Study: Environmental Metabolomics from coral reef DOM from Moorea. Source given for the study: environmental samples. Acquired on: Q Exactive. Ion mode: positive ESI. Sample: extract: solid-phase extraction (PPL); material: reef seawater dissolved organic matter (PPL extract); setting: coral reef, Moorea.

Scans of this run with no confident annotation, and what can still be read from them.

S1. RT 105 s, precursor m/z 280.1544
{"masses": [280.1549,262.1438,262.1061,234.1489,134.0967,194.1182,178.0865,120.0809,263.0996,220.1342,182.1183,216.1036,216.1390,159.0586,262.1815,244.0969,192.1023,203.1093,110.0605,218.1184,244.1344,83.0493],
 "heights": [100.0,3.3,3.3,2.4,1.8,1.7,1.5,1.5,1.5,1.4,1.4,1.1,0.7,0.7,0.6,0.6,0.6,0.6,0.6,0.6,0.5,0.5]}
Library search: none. No confident formula. Small ions: 134.0967 C9H12N+, 120.0809 C8H10N+, 110.0605 C6H8NO+, 83.0493 C5H7O+.

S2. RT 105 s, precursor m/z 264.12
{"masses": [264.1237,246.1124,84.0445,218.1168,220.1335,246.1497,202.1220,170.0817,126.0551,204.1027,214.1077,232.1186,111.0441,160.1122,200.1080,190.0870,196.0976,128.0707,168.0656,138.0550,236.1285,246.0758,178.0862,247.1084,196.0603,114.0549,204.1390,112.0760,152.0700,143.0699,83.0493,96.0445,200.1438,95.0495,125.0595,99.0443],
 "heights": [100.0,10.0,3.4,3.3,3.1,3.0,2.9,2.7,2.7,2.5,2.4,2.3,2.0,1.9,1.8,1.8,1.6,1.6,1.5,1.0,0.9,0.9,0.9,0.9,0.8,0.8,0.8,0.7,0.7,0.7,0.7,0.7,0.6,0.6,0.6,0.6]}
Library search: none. No confident formula. Small ions: 170.0817 C8H12NO3+, 168.0656 C8H10NO3+, 138.0550 C7H8NO2+, 128.0707 C6H10NO2+, 126.0551 C6H8NO2+, 125.0595 C7H9O2+, 114.0549 C5H8NO2+, 112.0760 C6H10NO+, 111.0441 C6H7O2+, 99.0443 C5H7O2+, 96.0445 C5H6NO+, 95.0495 C6H7O+, 84.0445 C4H6NO+, 83.0493 C5H7O+.

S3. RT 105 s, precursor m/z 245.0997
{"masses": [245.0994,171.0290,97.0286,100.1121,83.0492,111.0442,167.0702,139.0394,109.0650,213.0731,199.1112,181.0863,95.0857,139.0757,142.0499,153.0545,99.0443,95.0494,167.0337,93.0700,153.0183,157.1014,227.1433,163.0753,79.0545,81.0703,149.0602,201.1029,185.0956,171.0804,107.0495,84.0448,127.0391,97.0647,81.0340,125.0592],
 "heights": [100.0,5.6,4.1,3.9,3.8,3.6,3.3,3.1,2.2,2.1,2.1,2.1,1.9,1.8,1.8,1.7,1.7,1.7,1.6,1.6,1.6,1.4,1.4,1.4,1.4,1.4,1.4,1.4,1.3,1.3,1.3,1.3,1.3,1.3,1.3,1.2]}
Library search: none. No confident formula. Small ions: 171.0290 C7H7O5+, 157.1014 C12H13+, 109.0650 C7H9O+, 107.0495 C7H7O+, 95.0857 C7H11+, 95.0494 C6H7O+, 93.0700 C7H9+, 84.0448 C4H6NO+, 83.0492 C5H7O+, 81.0703 C6H9+, 81.0340 C5H5O+, 79.0545 C6H7+.

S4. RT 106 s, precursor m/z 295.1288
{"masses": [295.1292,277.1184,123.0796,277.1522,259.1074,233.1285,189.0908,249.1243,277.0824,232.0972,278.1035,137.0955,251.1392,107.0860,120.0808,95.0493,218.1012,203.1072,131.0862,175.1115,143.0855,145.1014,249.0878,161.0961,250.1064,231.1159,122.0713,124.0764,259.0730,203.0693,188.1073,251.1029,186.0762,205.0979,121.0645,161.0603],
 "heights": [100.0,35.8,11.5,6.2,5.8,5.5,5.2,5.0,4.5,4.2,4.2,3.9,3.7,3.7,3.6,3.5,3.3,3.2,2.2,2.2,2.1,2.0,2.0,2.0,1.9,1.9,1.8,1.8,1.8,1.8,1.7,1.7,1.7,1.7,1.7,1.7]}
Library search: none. No confident formula. Small ions: 145.1014 C11H13+, 143.0855 C11H11+, 122.0713 C6H8N3+, 120.0808 C8H10N+, 107.0860 C8H11+, 95.0493 C6H7O+.

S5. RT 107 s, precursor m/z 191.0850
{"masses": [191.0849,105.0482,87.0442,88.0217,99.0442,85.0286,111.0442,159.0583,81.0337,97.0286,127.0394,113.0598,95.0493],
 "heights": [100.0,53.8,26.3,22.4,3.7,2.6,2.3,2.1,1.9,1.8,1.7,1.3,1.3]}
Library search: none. No confident formula. Small ions: 99.0442 C5H7O2+, 87.0442 C4H7O2+.

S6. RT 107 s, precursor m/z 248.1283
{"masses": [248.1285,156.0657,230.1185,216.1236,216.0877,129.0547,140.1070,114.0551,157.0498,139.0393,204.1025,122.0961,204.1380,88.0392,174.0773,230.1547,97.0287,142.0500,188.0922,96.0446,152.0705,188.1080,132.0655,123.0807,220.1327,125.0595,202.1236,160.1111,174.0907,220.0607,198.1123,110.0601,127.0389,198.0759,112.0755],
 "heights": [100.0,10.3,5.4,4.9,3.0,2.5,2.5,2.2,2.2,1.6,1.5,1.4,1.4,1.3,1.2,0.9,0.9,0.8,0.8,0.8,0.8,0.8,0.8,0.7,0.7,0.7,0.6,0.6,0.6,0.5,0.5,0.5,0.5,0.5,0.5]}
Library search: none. No confident formula. Small ions: 156.0657 C7H10NO3+, 152.0705 C8H10NO2+, 142.0500 C6H8NO3+, 140.1070 C8H14NO+, 139.0393 C7H7O3+, 129.0547 C6H9O3+, 125.0595 C7H9O2+, 123.0807 C8H11O+, 122.0961 C8H12N+, 114.0551 C5H8NO2+, 97.0287 C5H5O2+, 96.0446 C5H6NO+, 88.0392 C3H6NO2+.

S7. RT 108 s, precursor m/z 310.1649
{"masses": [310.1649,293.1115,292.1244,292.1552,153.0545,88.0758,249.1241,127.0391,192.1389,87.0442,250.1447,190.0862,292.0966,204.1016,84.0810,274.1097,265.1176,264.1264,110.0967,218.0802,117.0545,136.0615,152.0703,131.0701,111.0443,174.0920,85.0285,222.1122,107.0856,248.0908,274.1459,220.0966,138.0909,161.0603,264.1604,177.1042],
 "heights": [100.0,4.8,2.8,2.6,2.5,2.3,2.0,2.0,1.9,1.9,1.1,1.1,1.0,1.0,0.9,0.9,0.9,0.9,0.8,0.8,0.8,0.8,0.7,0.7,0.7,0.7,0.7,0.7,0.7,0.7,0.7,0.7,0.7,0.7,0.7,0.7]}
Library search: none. No confident formula. Small ions: 153.0545 C8H9O3+, 152.0703 C8H10NO2+, 136.0615 C5H6N5+, 131.0701 C6H11O3+, 127.0391 C6H7O3+, 117.0545 C5H9O3+, 111.0443 C6H7O2+, 110.0967 C7H12N+, 107.0856 C8H11+, 88.0758 C4H10NO+, 87.0442 C4H7O2+, 85.0285 C4H5O2+, 84.0810 C5H10N+.

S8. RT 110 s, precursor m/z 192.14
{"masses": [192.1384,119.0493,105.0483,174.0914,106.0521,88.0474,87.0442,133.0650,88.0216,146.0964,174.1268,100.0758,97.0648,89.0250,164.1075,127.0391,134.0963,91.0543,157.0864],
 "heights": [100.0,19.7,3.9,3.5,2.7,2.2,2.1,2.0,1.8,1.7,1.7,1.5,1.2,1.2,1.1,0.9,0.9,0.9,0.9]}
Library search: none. No confident formula. Small ions: 164.1075 C10H14NO+, 146.0964 C10H12N+, 100.0758 C5H10NO+, 97.0648 C6H9O+.

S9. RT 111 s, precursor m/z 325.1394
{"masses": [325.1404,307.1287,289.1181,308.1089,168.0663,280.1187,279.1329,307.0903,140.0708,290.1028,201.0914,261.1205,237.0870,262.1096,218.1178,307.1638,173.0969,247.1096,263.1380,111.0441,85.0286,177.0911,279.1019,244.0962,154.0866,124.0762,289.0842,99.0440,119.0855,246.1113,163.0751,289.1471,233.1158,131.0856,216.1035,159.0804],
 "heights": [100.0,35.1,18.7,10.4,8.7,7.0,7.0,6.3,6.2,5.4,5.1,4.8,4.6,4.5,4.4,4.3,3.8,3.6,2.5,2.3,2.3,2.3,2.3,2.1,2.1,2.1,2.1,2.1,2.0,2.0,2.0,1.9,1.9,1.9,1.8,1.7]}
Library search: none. No confident formula. Small ions: 154.0866 C8H12NO2+, 140.0708 C7H10NO2+, 131.0856 C10H11+, 124.0762 C7H10NO+, 119.0855 C9H11+, 111.0441 C6H7O2+, 99.0440 C5H7O2+, 85.0286 C4H5O2+.

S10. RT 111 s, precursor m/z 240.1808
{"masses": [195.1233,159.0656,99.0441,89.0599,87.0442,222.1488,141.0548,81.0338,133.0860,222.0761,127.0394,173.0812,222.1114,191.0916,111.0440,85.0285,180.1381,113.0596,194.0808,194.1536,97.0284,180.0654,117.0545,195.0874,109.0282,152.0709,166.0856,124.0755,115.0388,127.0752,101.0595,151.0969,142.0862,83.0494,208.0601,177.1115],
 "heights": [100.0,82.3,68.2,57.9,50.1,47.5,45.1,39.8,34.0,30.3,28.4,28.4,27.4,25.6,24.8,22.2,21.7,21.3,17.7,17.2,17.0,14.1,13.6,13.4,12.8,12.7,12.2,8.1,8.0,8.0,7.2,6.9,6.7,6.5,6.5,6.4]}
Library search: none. No confident formula. Small ions: 151.0969 C6H15O4+.

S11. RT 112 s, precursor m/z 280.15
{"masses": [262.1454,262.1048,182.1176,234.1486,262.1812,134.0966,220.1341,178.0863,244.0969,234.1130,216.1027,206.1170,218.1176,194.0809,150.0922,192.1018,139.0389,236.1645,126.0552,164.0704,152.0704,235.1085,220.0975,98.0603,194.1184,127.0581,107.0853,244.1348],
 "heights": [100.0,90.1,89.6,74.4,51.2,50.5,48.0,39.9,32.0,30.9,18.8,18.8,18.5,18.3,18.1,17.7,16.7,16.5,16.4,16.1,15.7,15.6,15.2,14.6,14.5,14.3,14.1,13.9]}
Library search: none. No confident formula. Small ions: 107.0853 C8H11+, 98.0603 C5H8NO+.

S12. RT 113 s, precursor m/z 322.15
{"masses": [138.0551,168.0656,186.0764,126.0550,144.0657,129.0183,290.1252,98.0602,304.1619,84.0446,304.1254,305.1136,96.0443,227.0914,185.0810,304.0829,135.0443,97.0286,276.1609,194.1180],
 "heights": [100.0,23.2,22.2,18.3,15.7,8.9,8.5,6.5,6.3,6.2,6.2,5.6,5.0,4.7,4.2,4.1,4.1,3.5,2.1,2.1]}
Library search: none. No confident formula. Small ions: 144.0657 C6H10NO3+, 129.0183 C5H5O4+, 126.0550 C6H8NO2+, 98.0602 C5H8NO+, 84.0446 C4H6NO+.

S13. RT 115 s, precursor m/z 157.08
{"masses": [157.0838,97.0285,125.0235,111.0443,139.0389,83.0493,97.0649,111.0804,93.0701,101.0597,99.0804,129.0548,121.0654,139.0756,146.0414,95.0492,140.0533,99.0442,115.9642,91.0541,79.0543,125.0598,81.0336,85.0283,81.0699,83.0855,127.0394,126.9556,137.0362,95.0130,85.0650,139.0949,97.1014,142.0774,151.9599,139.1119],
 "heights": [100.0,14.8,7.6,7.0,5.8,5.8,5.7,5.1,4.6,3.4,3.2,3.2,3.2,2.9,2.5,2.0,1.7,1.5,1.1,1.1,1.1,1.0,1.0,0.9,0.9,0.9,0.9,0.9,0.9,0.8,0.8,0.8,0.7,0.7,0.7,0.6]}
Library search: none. No confident formula. Small ions: 93.0701 C7H9+, 83.0855 C6H11+, 81.0699 C6H9+, 79.0543 C6H7+.

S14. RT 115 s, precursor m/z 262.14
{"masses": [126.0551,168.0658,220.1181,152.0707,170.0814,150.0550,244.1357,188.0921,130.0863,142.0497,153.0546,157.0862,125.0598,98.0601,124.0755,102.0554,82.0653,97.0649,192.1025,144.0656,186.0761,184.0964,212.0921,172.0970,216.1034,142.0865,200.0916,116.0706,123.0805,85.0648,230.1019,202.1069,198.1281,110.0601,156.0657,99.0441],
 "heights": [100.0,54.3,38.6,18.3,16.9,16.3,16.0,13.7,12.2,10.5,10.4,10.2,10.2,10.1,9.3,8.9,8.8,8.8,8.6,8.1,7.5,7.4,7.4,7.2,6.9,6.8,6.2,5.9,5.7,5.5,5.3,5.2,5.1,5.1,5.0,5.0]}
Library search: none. No confident formula. Small ions: 172.0970 C8H14NO3+, 170.0814 C8H12NO3+, 168.0658 C8H10NO3+, 157.0862 C8H13O3+, 156.0657 C7H10NO3+, 153.0546 C8H9O3+, 152.0707 C8H10NO2+, 144.0656 C6H10NO3+, 142.0865 C7H12NO2+, 142.0497 C6H8NO3+, 130.0863 C6H12NO2+, 126.0551 C6H8NO2+, 125.0598 C7H9O2+, 124.0755 C7H10NO+, 123.0805 C8H11O+, 116.0706 C5H10NO2+, 110.0601 C6H8NO+, 102.0554 C4H8NO2+, 98.0601 C5H8NO+, 97.0649 C6H9O+, 85.0648 C5H9O+, 82.0653 C5H8N+.

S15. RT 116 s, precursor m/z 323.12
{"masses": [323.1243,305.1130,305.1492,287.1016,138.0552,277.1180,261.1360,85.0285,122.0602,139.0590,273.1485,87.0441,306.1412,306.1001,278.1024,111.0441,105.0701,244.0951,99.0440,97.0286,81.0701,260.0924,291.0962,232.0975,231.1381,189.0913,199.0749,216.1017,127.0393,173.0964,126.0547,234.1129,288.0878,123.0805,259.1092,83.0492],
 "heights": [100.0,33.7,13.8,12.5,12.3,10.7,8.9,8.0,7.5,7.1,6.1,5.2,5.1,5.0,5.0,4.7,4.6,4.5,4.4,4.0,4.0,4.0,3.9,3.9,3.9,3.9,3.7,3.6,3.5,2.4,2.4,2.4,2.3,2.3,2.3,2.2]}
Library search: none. No confident formula. Small ions: 138.0552 C7H8NO2+, 127.0393 C6H7O3+, 126.0547 C6H8NO2+, 123.0805 C8H11O+, 122.0602 C7H8NO+, 111.0441 C6H7O2+, 105.0701 C8H9+, 99.0440 C5H7O2+, 97.0286 C5H5O2+, 87.0441 C4H7O2+, 85.0285 C4H5O2+, 83.0492 C5H7O+, 81.0701 C6H9+.
